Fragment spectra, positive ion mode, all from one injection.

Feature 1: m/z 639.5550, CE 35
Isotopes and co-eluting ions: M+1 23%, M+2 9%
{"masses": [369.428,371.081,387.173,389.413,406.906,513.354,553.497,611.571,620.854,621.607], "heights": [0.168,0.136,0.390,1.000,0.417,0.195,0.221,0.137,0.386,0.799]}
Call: Ion formula probably C39H75O6+. This scan alone may not settle the call. Much of the strong signal is not assigned to this ion. Eluted at 5706 s.

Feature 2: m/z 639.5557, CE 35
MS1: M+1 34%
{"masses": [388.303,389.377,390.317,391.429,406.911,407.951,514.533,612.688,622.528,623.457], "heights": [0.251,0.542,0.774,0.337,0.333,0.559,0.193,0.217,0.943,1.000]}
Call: Ion formula probably C39H75O6+. This scan alone may not settle the call. Much of the strong signal is not assigned to this ion. Eluted at 5709 s.

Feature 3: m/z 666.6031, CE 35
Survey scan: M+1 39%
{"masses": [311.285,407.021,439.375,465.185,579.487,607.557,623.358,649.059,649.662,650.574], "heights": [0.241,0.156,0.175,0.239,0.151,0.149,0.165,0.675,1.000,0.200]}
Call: Ion formula probably C41H80NO5+. This scan alone may not settle the call. Much of the strong signal is not assigned to this ion. Eluted at 5712 s.

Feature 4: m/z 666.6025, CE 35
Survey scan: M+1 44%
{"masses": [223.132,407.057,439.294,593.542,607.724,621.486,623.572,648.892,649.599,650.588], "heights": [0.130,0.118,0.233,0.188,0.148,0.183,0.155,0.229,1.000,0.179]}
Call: Ion formula probably C41H80NO5+. Eluted at 5715 s.

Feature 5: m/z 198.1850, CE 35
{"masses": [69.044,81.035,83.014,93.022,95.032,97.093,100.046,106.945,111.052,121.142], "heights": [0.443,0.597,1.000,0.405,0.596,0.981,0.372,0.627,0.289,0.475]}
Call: Ion formula probably C12H24NO+. Much of the strong signal is not assigned to this ion. Eluted at 5720 s.

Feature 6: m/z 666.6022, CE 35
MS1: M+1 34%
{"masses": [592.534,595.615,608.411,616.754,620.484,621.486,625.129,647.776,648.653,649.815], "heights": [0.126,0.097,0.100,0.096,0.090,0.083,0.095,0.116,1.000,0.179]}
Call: Ion formula probably C41H80NO5+. This scan alone may not settle the call. Much of the strong signal is not assigned to this ion. Eluted at 5721 s.

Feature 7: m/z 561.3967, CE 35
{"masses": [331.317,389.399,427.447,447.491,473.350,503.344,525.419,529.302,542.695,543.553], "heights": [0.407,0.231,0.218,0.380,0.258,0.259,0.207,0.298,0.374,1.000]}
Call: Formula: undetermined. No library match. The spectrum may be mixed. Eluted at 5722 s.

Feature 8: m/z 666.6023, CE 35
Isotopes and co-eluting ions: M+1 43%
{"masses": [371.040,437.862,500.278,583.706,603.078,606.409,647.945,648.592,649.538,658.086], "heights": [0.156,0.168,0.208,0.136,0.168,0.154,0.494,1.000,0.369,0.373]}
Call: Ion formula probably C41H80NO5+. Much of the strong signal is not assigned to this ion. Eluted at 5723 s.

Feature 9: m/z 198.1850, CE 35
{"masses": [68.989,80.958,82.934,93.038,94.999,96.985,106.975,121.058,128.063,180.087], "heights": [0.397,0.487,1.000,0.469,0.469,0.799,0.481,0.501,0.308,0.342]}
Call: Ion formula probably C12H24NO+. Much of the strong signal is not assigned to this ion. Eluted at 5724 s.

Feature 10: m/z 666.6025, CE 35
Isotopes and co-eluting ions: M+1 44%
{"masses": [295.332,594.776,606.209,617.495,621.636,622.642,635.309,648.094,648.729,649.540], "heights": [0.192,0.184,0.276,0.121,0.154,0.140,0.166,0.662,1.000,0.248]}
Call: Ion formula probably C41H80NO5+. This scan alone may not settle the call. Much of the strong signal is not assigned to this ion. Eluted at 5725 s.

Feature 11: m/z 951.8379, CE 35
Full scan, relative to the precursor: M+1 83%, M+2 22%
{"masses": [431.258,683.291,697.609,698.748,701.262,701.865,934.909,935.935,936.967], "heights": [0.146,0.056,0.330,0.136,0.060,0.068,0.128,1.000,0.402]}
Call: Ion formula probably C62H111O6+. Much of the strong signal is not assigned to this ion. Eluted at 5726 s.

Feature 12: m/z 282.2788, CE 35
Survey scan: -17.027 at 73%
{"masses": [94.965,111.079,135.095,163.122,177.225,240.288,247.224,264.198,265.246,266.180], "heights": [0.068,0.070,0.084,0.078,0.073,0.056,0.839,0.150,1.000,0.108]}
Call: Ion formula probably C18H36NO+. Much of the strong signal is not assigned to this ion. Eluted at 5728 s.

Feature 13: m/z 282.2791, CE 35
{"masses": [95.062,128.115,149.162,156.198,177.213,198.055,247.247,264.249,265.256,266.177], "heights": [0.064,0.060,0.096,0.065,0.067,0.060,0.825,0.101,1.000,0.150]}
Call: Ion formula probably C18H36NO+. Much of the strong signal is not assigned to this ion. Eluted at 5732 s.

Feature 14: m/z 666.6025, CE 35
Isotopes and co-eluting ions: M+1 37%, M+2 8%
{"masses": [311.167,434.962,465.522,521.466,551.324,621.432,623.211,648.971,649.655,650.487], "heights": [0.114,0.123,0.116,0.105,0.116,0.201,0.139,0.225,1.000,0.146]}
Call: Ion formula probably C41H80NO5+. This scan alone may not settle the call. Much of the strong signal is not assigned to this ion. Eluted at 5738 s.

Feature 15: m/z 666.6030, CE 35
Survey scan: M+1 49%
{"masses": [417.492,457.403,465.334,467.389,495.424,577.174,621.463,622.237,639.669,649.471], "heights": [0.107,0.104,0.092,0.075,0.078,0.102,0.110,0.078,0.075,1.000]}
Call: Ion formula probably C41H80NO5+. This scan alone may not settle the call. Much of the strong signal is not assigned to this ion. Eluted at 5740 s.

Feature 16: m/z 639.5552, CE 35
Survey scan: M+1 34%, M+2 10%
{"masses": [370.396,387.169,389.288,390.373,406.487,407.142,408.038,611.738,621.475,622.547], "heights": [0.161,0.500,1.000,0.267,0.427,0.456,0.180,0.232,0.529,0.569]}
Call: Ion formula probably C39H75O6+. This scan alone may not settle the call. Much of the strong signal is not assigned to this ion. Eluted at 5743 s.

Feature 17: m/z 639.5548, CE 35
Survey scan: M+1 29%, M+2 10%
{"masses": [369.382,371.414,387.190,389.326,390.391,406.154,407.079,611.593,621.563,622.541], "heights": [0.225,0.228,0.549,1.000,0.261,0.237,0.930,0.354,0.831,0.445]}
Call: Ion formula probably C39H75O6+. This scan alone may not settle the call. Much of the strong signal is not assigned to this ion. Eluted at 5745 s.

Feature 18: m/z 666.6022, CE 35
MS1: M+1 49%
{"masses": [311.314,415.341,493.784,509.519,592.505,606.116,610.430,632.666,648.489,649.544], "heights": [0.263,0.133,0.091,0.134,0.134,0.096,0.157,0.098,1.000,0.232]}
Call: Ion formula probably C41H80NO5+. This scan alone may not settle the call. Much of the strong signal is not assigned to this ion. Eluted at 5746 s.

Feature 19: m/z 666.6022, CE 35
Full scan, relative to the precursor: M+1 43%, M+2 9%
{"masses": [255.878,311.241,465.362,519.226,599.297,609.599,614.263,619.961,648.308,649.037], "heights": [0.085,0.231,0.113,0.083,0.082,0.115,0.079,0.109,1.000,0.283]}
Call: Ion formula probably C41H80NO5+. This scan alone may not settle the call. Much of the strong signal is not assigned to this ion. Eluted at 5749 s.

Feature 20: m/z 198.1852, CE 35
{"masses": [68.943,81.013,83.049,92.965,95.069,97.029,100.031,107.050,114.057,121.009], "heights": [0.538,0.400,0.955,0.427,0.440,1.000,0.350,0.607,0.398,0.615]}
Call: Ion formula probably C12H24NO+. Much of the strong signal is not assigned to this ion. The spectrum may be mixed. Eluted at 5750 s.

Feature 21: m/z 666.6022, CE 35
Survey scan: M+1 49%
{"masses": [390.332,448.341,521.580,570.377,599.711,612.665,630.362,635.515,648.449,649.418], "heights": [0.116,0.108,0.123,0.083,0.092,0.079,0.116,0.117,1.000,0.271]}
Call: Ion formula probably C41H80NO5+. This scan alone may not settle the call. Much of the strong signal is not assigned to this ion. Eluted at 5751 s.

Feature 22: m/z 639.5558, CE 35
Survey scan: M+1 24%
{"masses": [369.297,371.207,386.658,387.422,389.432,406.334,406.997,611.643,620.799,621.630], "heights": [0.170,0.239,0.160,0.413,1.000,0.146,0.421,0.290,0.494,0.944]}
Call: Ion formula probably C39H75O6+. This scan alone may not settle the call. Much of the strong signal is not assigned to this ion. Eluted at 5753 s.

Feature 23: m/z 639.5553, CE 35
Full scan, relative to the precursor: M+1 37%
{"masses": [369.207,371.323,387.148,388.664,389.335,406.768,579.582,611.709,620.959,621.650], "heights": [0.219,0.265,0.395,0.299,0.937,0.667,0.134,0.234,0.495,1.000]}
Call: Ion formula probably C39H75O6+. This scan alone may not settle the call. Much of the strong signal is not assigned to this ion. Eluted at 5755 s.

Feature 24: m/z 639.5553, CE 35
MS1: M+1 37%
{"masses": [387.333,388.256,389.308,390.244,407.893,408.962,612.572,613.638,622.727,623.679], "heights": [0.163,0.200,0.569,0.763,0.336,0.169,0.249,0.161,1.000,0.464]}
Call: Ion formula probably C39H75O6+. This scan alone may not settle the call. Much of the strong signal is not assigned to this ion. Eluted at 5756 s.

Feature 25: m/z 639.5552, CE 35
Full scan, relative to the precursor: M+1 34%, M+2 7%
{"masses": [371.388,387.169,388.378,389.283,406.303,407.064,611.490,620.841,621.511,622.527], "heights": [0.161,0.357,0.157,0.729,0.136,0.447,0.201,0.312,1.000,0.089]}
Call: Ion formula probably C39H75O6+. This scan alone may not settle the call. Much of the strong signal is not assigned to this ion. Eluted at 5757 s.

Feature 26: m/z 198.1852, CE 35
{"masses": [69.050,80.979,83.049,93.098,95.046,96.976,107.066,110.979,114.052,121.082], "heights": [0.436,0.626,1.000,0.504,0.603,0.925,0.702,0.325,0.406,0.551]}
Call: Ion formula probably C12H24NO+. Much of the strong signal is not assigned to this ion. Eluted at 5763 s.

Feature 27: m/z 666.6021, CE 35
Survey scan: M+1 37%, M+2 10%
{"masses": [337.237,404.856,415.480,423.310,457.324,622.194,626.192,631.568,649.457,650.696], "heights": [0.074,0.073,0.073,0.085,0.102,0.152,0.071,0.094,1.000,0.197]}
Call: Ion formula probably C41H80NO5+. This scan alone may not settle the call. Much of the strong signal is not assigned to this ion. Eluted at 5766 s.

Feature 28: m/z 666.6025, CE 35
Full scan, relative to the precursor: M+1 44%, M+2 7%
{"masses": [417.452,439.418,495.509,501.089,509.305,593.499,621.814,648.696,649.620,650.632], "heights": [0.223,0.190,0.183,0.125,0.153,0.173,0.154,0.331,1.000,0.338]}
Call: Ion formula probably C41H80NO5+. This scan alone may not settle the call. Much of the strong signal is not assigned to this ion. Eluted at 5768 s.

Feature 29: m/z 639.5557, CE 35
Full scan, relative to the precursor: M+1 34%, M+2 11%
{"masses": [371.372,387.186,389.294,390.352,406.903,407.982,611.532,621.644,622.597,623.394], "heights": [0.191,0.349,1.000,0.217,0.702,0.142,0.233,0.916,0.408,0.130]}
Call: Ion formula probably C39H75O6+. This scan alone may not settle the call. Much of the strong signal is not assigned to this ion. Eluted at 5769 s.

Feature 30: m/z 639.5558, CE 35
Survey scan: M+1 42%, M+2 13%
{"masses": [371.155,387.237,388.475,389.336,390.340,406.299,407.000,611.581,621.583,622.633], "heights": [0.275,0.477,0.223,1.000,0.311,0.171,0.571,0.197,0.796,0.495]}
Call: Ion formula probably C39H75O6+. This scan alone may not settle the call. Much of the strong signal is not assigned to this ion. Eluted at 5770 s.

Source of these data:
Mass spectrometer: LTQ-FT (Thermo Fisher Scientific)
Sample metadata: a blank or control run
Project: LC-MS analysis of parsley
